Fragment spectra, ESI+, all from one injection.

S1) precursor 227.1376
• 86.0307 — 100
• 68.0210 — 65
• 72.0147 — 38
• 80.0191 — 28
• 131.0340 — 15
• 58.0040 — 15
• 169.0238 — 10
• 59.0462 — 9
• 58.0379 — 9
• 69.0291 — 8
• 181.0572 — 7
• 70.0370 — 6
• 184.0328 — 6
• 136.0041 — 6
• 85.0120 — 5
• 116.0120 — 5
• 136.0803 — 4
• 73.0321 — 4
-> Ion formula probably C11H19N2O3+. A better scan would help confirm this. Much of the strong signal is not assigned to this ion. Elutes at 1.0 min.

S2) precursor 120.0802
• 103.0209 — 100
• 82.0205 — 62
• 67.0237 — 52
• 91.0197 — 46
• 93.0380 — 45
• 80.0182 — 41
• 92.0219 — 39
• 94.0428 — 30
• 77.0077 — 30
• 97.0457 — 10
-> Ion formula probably C8H10N+. A better scan would help confirm this. Elutes at 1.0 min.

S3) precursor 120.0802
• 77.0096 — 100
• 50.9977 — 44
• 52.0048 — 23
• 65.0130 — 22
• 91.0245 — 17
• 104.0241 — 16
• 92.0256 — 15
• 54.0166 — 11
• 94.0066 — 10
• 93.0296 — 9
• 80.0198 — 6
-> Ion formula probably C8H10N+. A better scan would help confirm this. Much of the strong signal is not assigned to this ion. Elutes at 1.0 min.

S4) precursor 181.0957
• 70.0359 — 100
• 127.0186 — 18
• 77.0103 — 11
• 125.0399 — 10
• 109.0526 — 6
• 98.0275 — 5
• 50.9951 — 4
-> Ion formula C9H13N2O2+; adduct and structure open. A better scan would help confirm this. Much of the strong signal is not assigned to this ion. Elutes at 1.1 min.

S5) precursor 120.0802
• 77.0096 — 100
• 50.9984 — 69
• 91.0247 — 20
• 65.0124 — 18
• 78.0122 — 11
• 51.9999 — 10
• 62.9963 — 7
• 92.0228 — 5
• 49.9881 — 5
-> Ion formula probably C8H10N+. A better scan would help confirm this. Much of the strong signal is not assigned to this ion. Elutes at 1.1 min.

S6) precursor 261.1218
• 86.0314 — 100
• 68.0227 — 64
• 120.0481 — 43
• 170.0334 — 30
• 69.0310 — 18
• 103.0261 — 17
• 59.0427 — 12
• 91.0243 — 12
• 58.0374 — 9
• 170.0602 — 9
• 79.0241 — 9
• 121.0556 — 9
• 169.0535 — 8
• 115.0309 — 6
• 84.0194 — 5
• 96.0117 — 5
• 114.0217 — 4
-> Ion formula C14H17N2O3+; adduct and structure open. A better scan would help confirm this. Much of the strong signal is not assigned to this ion. Elutes at 1.1 min.

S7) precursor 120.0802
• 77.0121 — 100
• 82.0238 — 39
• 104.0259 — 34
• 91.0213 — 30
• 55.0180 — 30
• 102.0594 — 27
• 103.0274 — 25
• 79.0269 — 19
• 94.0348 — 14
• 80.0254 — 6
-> Ion formula probably C8H10N+. A better scan would help confirm this. Elutes at 1.1 min.

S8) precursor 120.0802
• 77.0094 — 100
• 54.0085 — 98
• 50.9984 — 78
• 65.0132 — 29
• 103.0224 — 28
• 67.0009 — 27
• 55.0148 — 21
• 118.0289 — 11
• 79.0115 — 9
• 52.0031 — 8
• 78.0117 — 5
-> Ion formula probably C8H10N+. A better scan would help confirm this. Much of the strong signal is not assigned to this ion. Elutes at 1.1 min.

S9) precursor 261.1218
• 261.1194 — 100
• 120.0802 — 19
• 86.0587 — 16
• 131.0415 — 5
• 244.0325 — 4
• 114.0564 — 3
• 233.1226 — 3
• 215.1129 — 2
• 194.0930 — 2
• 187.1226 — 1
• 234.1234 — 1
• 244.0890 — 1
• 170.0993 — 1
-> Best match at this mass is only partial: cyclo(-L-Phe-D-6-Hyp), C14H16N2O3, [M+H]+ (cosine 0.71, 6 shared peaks). Formula candidates: C14H17N2O3+ (score 0.87, explains 47%). Top candidate: [M+H]+ of C14H16N2O3. Under C14H17N2O3+: fragment formulas: 187.1226 C12H15N2+, 120.0802 C8H10N+, 86.0587 C4H8NO+. Elutes at 1.1 min.

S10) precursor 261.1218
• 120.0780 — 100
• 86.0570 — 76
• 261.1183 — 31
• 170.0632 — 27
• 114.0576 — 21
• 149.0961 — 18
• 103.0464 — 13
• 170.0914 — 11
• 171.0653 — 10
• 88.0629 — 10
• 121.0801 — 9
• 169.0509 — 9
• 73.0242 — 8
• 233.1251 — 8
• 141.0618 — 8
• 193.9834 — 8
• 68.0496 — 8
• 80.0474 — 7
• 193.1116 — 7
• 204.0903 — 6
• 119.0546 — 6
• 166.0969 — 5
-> Ion formula C14H17N2O3+; adduct and structure open. A better scan would help confirm this. Elutes at 1.1 min.

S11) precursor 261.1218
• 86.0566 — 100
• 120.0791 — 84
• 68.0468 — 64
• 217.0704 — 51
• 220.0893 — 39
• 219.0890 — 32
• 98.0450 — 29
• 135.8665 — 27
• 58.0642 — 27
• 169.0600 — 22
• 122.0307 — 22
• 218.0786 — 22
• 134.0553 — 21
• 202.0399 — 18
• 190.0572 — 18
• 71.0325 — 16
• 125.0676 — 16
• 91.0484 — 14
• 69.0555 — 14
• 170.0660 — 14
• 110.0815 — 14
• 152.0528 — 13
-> C14H17N2O3+; most likely C14H16N2O3 as [M+H]+. No structure assigned. Elutes at 1.1 min.

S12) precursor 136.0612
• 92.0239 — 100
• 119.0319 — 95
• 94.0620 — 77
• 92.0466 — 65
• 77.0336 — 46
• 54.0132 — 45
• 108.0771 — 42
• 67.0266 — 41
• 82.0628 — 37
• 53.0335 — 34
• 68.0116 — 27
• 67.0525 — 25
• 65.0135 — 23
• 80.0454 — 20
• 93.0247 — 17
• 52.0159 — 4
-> Ion formula C5H6N5+; adduct and structure open. Much of the strong signal is not assigned to this ion. Elutes at 1.2 min.

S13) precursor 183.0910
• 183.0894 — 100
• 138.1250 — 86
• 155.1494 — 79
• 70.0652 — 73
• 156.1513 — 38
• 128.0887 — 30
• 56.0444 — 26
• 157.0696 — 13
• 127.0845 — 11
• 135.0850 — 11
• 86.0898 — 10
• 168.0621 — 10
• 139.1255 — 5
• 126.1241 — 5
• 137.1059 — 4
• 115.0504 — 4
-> Ion formula C12H11N2+; adduct and structure open. A better scan would help confirm this. Elutes at 1.2 min.

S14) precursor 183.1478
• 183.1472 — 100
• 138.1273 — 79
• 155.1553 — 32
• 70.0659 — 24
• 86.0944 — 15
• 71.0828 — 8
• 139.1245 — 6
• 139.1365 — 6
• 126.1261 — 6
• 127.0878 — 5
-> C10H19N2O+; most likely C10H18N2O as [M+H]+. No structure assigned. Confidence 0.72. Elutes at 1.2 min.
Assigned peaks: 70.0659 = C4H8N+ (C6H11NO lost); 126.1261 = C8H16N+ (C2H3NO lost); 127.0878 = C6H11N2O+ (C4H8 lost); 138.1273 = C9H16N+ (CH3NO lost); 155.1553 = C9H19N2+ (CO lost); 183.1472 = C10H19N2O+ (precursor)

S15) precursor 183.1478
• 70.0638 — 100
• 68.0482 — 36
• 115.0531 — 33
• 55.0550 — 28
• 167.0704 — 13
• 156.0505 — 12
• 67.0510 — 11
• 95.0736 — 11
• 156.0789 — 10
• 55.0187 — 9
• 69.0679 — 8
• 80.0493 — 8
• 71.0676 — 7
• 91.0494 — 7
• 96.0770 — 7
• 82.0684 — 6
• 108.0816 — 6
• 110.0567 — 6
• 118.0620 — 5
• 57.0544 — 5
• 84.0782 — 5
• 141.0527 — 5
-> C10H19N2O+; most likely C10H18N2O as [M+H]+. No structure assigned. A better scan would help confirm this. Confidence 0.80. Elutes at 1.2 min.
Assigned peaks: 55.0187 = C3H3O+ (C7H16N2 lost); 55.0550 = C4H7+ (C6H12N2O lost); 68.0482 = C4H6N+ (C6H13NO lost); 70.0638 = C4H8N+ (C6H11NO lost); 80.0493 = C5H6N+ (C5H13NO lost); 108.0816 = C7H10N+ (C3H9NO lost)

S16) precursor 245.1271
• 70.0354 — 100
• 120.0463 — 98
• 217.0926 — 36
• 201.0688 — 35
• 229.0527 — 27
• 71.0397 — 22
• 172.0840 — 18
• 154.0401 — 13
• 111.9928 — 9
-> Ion formula probably C14H17N2O2+. A better scan would help confirm this. Elutes at 1.2 min.

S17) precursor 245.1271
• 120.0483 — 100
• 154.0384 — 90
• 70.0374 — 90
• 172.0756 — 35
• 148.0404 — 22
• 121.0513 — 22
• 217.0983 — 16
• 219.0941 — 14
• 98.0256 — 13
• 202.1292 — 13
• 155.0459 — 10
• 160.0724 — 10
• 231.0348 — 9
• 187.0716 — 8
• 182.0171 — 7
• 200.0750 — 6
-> Ion formula probably C14H17N2O2+. A better scan would help confirm this. Much of the strong signal is not assigned to this ion. Elutes at 1.2 min.

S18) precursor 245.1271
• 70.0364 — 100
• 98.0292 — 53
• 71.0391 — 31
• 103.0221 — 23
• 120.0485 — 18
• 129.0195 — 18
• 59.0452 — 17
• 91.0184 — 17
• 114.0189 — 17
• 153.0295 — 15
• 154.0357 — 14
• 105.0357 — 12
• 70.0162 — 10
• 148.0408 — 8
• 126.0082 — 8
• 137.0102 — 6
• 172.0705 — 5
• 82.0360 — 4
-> Ion formula probably C14H17N2O2+. A better scan would help confirm this. Much of the strong signal is not assigned to this ion. Elutes at 1.2 min.

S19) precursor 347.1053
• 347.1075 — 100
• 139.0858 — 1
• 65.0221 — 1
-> Ion formula probably C20H16ClN4+. A better scan would help confirm this. Elutes at 1.3 min.

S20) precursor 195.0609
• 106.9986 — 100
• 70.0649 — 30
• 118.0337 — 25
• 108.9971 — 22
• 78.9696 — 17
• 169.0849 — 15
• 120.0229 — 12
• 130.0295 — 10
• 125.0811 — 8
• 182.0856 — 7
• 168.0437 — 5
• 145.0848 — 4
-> C6H15N2OS2+; most likely C6H14N2OS2 as [M+H]+. No structure assigned. A better scan would help confirm this. Confidence 0.92. Elutes at 1.3 min.
Assigned peaks: 70.0649 = C4H8N+ (C2H7NOS2 lost); 106.9986 = C3H7S2+ (C3H8N2O lost)

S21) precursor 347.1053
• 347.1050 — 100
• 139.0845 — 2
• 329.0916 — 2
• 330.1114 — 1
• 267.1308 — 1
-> Ion formula probably C20H16ClN4+. A better scan would help confirm this. Elutes at 1.3 min.

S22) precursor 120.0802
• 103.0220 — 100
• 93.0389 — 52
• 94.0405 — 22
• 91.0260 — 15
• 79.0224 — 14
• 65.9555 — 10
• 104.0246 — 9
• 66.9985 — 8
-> Ion formula probably C8H10N+. Possibly formed in the source. Elutes at 1.3 min.

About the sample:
Species: Antarctic bacteria
Instrument: Agilent QTOF
Study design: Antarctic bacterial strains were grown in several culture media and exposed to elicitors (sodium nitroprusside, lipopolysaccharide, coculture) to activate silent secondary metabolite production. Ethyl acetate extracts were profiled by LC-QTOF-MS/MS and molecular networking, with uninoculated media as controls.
Treatment: sodium nitroprusside (SNP)
Data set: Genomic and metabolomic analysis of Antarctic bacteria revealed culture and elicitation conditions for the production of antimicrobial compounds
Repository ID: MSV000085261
